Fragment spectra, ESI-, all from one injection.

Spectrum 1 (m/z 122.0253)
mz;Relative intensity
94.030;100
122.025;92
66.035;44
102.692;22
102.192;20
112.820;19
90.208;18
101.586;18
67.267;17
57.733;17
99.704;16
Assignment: Ion C6H4NO2-, likely [M-H]- of C6H5NO2; structure open. Observed at 12.9 min. Energy setting: 40.

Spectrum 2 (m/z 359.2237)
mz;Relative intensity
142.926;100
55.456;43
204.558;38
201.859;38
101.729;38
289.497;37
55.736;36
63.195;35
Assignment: Best ion formula, uncertain: C22H31O4-. This scan alone may not settle the call. Much of the strong signal is not assigned to this ion. Observed at 12.9 min. Energy setting: 40.

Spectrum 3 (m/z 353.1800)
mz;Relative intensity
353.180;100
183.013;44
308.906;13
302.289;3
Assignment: Best ion formula, uncertain: C19H29O4S-. Estimated probability 0.50. Observed at 12.9 min. Energy setting: 40.
Peak assignments: 183.013 C8H7O3S- (loss of C11H22O); 353.180 precursor

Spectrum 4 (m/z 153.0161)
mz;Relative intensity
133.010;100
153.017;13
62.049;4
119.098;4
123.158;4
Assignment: Best ion formula, uncertain: C8H3F2O-. This scan alone may not settle the call. Estimated probability 0.73. Observed at 12.9 min. Energy setting: 40.

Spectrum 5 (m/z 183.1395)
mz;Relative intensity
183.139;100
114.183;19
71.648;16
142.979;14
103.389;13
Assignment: Best ion formula, uncertain: C11H19O2-. This scan alone may not settle the call. Observed at 12.9 min. Energy setting: 40.

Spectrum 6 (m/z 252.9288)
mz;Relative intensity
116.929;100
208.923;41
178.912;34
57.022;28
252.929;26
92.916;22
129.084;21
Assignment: Reads as inorganic or metal-containing ion. Estimated probability 0.80. The spectrum may be mixed. Observed at 12.9 min. Energy setting: 40.

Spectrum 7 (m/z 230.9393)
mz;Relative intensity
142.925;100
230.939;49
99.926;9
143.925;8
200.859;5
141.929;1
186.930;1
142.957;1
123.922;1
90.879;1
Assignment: Reads as inorganic or metal-containing ion. Estimated probability 0.80. Observed at 12.9 min. Energy setting: 40.

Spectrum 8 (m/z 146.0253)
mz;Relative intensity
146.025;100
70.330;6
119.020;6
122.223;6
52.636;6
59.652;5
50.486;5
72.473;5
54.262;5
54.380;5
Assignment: Best ion formula, uncertain: C8H4NO2-. This scan alone may not settle the call. Observed at 13.0 min. Energy setting: 40.

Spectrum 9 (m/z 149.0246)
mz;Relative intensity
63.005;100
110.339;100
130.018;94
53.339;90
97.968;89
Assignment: Best ion formula, uncertain: C8H5O3-. Much of the strong signal is not assigned to this ion. Observed at 13.0 min. Energy setting: 40.

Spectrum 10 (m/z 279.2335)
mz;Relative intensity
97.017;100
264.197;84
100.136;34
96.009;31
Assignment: Best ion formula, uncertain: C18H31O2-. This scan alone may not settle the call. Much of the strong signal is not assigned to this ion. Observed at 13.0 min. Energy setting: 40.

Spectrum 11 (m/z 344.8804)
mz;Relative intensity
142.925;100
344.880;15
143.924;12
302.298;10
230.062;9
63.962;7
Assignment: Reads as inorganic or metal-containing ion. Estimated probability 0.80. Observed at 13.0 min. Energy setting: 40.

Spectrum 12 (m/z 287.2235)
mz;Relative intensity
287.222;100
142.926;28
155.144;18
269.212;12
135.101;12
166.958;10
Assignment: Ion formula C16H31O4-; adduct and structure open. The spectrum may be mixed. Observed at 13.0 min. Energy setting: 40.

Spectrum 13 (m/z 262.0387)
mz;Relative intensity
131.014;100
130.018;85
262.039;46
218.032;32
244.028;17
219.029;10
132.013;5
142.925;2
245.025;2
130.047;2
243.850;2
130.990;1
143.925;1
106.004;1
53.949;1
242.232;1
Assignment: Reads as metal adduct ion. Estimated probability 0.60. Observed at 13.0 min. Energy setting: 40.

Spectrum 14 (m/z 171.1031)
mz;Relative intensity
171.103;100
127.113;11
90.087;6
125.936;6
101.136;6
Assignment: Ion formula C9H15O3-; adduct and structure open. The spectrum may be mixed. Observed at 13.0 min. Energy setting: 40.

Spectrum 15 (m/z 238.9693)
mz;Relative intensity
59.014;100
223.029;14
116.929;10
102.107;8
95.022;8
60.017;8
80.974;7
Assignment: Ranked ion formulas (unconfirmed): C6H7O6S2- (36% of fragment height). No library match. The spectrum may be mixed. Observed at 13.0 min. Energy setting: 40.

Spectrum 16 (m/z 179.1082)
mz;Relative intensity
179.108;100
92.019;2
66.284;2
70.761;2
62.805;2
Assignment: Best ion formula, uncertain: C11H15O2-. This scan alone may not settle the call. Observed at 13.0 min. Energy setting: 40.

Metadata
Organism: Mus musculus
Mass spectrometer: Thermo Q Exactive HF hybrid Orbitrap
Genotype: FMR1 knockout
Material: anterior cingulate cortex
Sample metadata: chromatography: Reversed phase; Thermo Hypersil GOLD aQ (100 x 2.1mm,1.9um); treatment: KO; sample source: Anterior Cingulate Cortex
Study: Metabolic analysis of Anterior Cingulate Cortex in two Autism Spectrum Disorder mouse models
